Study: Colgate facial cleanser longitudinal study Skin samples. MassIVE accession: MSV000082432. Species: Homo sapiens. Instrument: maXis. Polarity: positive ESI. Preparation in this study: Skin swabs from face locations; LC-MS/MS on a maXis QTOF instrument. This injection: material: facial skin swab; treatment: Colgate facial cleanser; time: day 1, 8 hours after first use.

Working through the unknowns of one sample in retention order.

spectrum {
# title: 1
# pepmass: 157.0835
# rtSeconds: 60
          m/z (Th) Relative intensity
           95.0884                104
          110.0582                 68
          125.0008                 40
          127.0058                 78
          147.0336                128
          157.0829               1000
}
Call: Tentative composition C6H14NaO3+. Another ion of the same compound would help confirm this.

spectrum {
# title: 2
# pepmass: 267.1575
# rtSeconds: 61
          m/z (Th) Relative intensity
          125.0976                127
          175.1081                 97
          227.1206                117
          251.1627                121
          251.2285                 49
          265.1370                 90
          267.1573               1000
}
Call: Tentative composition C15H23O4+. This scan alone may not settle the call.

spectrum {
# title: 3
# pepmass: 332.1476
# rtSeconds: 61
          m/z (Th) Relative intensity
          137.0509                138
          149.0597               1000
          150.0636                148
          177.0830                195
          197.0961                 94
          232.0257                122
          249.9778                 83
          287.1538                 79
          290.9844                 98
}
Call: Fragments: 197.0961 C14H13O+, 149.0597 C9H9O2+. Tentative composition C18H22NO5+. (p = 0.52)

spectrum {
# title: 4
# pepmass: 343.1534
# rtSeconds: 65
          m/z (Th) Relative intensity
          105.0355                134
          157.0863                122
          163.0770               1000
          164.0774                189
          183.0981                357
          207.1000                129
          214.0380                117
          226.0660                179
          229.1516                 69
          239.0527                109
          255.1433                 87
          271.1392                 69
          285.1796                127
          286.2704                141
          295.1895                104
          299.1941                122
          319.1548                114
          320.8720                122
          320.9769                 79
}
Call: Ion formula C20H23O5+; adduct and structure open. Some main peaks are unassigned, so the spectrum may be mixed.

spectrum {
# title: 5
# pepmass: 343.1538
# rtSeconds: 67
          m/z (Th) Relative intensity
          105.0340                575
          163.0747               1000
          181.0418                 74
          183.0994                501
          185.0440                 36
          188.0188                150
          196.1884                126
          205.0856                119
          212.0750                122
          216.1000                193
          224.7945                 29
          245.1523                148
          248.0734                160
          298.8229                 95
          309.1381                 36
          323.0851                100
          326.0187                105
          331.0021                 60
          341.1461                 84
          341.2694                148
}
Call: Main product ions: 245.1523 C16H21O2+, 205.0856 C12H13O3+, 163.0747 C10H11O2+, 105.0340 C7H5O+. Likely Di(propylene glycol) dibenzoate, CC(COCC(C)OC(=O)c1ccccc1)OC(=O)c1ccccc1 or a close isomer (C20H22O5, [M+H]+). (p = 0.79).
Structure candidates for C20H22O5 [M+H]+, most likely first: Di(propylene glycol) dibenzoate, CC(COCC(C)OC(=O)c1ccccc1)OC(=O)c1ccccc1 0.42; 2-(2-benzoyloxypropoxy)propyl benzoate, CC(COC(=O)c1ccccc1)OCC(C)OC(=O)c1ccccc1 0.21; 3-(3-benzoyloxypropoxy)propyl benzoate, O=C(OCCCOCCCOC(=O)c1ccccc1)c1ccccc1 0.10; none of these 0.27

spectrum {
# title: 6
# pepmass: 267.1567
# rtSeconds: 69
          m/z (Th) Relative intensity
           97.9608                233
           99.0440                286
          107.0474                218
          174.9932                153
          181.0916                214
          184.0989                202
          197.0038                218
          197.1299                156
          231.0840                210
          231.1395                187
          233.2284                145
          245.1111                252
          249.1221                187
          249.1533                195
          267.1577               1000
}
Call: Tentative composition C15H23O4+. This scan alone may not settle the call.

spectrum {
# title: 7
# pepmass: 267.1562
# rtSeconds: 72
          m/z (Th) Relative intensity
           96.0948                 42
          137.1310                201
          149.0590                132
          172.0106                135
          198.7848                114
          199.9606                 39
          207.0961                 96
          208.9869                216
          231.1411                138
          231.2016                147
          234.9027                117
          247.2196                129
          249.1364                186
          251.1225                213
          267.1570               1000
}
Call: Tentative composition C15H23O4+. This scan alone may not settle the call.

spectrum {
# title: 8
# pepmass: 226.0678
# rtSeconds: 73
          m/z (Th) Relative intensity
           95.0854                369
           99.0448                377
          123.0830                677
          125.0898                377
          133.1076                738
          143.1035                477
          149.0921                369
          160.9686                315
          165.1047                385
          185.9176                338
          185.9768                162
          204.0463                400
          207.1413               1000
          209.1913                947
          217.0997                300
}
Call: By mass alone: 99.0448 C5H7O2+.

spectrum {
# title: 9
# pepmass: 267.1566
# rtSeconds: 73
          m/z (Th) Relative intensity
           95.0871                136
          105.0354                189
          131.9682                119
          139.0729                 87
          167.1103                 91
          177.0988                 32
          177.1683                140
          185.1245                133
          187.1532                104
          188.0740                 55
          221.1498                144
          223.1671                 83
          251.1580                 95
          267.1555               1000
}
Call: Losses from the precursor: CO2 to 223.1671, CH2O2 to 221.1498.

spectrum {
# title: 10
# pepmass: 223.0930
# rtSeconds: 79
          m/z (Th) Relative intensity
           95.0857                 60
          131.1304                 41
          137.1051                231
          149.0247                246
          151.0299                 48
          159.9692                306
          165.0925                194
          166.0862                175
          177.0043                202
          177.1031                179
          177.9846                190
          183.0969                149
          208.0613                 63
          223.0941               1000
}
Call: Tentative composition C10H16NaO4+. This scan alone may not settle the call. Some main peaks are unassigned, so the spectrum may be mixed.

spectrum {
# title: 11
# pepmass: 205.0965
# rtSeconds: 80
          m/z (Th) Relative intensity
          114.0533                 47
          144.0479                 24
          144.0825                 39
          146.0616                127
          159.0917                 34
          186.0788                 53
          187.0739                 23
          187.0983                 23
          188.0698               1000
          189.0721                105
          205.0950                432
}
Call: [M+H]+ of C11H12N2O2; best candidate, uncertain: Tryptophan, NC(Cc1c[nH]c2ccccc12)C(=O)O. This scan alone may not settle the call. (p = 0.60).
Structure candidates for C11H12N2O2 [M+H]+, most likely first: Tryptophan, NC(Cc1c[nH]c2ccccc12)C(=O)O 0.60; 2-(1H-indol-3-ylmethylamino)acetic acid, O=C(O)CNCc1c[nH]c2ccccc12 0.16; none of these 0.24

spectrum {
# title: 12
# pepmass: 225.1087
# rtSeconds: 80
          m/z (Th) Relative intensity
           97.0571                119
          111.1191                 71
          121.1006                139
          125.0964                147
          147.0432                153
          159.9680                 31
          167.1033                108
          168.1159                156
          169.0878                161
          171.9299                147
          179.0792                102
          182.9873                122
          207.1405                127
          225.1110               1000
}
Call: Tentative composition C10H18NaO4+. This scan alone may not settle the call.

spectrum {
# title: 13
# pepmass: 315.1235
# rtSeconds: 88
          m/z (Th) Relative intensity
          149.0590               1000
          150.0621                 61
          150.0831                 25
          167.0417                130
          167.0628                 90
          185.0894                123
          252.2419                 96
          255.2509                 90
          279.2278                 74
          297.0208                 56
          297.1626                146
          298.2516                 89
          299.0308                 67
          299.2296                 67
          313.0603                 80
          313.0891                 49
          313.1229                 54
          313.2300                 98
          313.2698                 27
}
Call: [M+H]+ of C18H18O5, probably Diethylene glycol dibenzoate, O=C(OCCOCCOC(=O)c1ccccc1)c1ccccc1. This scan alone may not settle the call. (p = 0.77).
Structure candidates for C18H18O5 [M+H]+, most likely first: Diethylene glycol dibenzoate, O=C(OCCOCCOC(=O)c1ccccc1)c1ccccc1 0.77; none of these 0.23

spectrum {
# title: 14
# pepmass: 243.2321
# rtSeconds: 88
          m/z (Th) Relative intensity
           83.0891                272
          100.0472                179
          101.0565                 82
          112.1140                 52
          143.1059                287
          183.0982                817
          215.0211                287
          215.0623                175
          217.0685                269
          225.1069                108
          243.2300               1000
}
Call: Tentative composition C15H31O2+. This scan alone may not settle the call. Some main peaks are unassigned, so the spectrum may be mixed.

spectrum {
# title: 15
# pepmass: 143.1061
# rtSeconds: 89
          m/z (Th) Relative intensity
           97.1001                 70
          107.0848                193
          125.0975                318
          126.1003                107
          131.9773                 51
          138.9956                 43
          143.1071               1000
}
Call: Ion formula C8H15O2+; adduct and structure open. This scan alone may not settle the call.
